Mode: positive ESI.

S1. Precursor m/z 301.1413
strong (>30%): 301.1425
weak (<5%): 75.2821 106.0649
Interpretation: The ion is C16H22NaO4+. This ion alone may not settle the call. RT 5.7 min. Energy setting: 30.

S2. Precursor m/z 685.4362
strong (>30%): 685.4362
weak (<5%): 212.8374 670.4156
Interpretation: The ion is C42H63NaO4P+. This ion alone may not settle the call. RT 5.9 min. Energy setting: 30.

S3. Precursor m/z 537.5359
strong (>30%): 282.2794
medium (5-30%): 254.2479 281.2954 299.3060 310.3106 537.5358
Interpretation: [M+H]+ of C34H68N2O2; a weak lead is N-[2-(hexadecanoylamino)ethyl]hexadecanamide, CCCCCCCCCCCCCCCC(=O)NCCNC(=O)CCCCCCCCCCCCCCC or something close to it. Confidence 0.57. RT 5.8 min. Energy setting: 30.
Peaks:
537.5358 C34H69N2O2+ precursor
310.3106 C20H40NO+
299.3060 C18H39N2O+
282.2794 C18H36NO+
281.2954 C18H37N2+
254.2479 C16H32NO+
Structure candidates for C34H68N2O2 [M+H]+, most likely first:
N-[2-(hexadecanoylamino)ethyl]hexadecanamide, CCCCCCCCCCCCCCCC(=O)NCCNC(=O)CCCCCCCCCCCCCCC 0.57
CCCCCCCCCCCCCCCCCC(=O)NCCNC(=O)CCCCCCCCCCCCC (in silico) 0.04
other 0.39

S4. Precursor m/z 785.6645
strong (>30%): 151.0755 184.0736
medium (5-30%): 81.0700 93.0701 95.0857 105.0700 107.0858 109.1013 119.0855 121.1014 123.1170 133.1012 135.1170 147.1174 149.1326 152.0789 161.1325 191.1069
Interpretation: Small ions: 161.1325 C12H17+, 151.0755 C9H11O2+, 149.1326 C11H17+, 147.1174 C11H15+, 135.1170 C10H15+, 133.1012 C10H13+, 123.1170 C9H15+, 121.1014 C9H13+, 119.0855 C9H11+, 109.1013 C8H13+, 107.0858 C8H11+, 105.0700 C8H9+, 95.0857 C7H11+, 93.0701 C7H9+, 81.0700 C6H9+. RT 5.7 min. Energy setting: 30.

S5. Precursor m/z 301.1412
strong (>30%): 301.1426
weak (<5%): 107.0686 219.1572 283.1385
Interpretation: The ion is C16H22NaO4+. This ion alone may not settle the call. RT 5.8 min. Energy setting: 30.

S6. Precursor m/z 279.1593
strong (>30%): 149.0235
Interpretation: [M+H]+ of C16H22O4; a weak lead is Dibutyl phthalate, CCCCOC(=O)c1ccccc1C(=O)OCCCC or something close to it. Confidence 0.57. RT 5.8 min. Energy setting: 30.
Peaks:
149.0235 C8H5O3+ loss of C8H18O
Structure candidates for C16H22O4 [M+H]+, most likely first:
Dibutyl phthalate, CCCCOC(=O)c1ccccc1C(=O)OCCCC 0.44
Diisobutyl phthalate, CC(C)COC(=O)c1ccccc1C(=O)OCC(C)C 0.06
Octyl hydrogen phthalate, CCCCCCCCOC(=O)c1ccccc1C(=O)O 0.06
MEHP, CCCCC(CC)COC(=O)c1ccccc1C(=O)O 0.03
other 0.41

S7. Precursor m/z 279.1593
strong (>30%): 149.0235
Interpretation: [M+H]+ of C16H22O4; a weak lead is Dibutyl phthalate, CCCCOC(=O)c1ccccc1C(=O)OCCCC or something close to it. Confidence 0.57. RT 5.9 min. Energy setting: 30.
Peaks:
149.0235 C8H5O3+ loss of C8H18O
Structure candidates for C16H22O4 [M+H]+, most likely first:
Dibutyl phthalate, CCCCOC(=O)c1ccccc1C(=O)OCCCC 0.44
Diisobutyl phthalate, CC(C)COC(=O)c1ccccc1C(=O)OCC(C)C 0.06
Octyl hydrogen phthalate, CCCCCCCCOC(=O)c1ccccc1C(=O)O 0.06
other 0.44

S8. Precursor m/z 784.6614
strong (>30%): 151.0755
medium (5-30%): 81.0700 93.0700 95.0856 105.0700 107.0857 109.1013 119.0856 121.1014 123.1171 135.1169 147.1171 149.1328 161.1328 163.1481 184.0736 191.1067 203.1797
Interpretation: Tentative composition C53H86NO3+. Confidence 0.58. RT 5.8 min. Energy setting: 30.
Peaks:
203.1797 C15H23+
191.1067 C12H15O2+
163.1481 C12H19+
161.1328 C12H17+
151.0755 C9H11O2+
149.1328 C11H17+
147.1171 C11H15+
135.1169 C10H15+
123.1171 C9H15+
121.1014 C9H13+
119.0856 C9H11+
109.1013 C8H13+
107.0857 C8H11+
105.0700 C8H9+
95.0856 C7H11+
93.0700 C7H9+
81.0700 C6H9+

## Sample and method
Organism: Arabidopsis thaliana
Mass spectrometer: Thermo Q Exactive HF hybrid Orbitrap
This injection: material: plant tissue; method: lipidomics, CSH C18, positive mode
Study: Arabidopsis Nit1 knockout metabolomics
Repository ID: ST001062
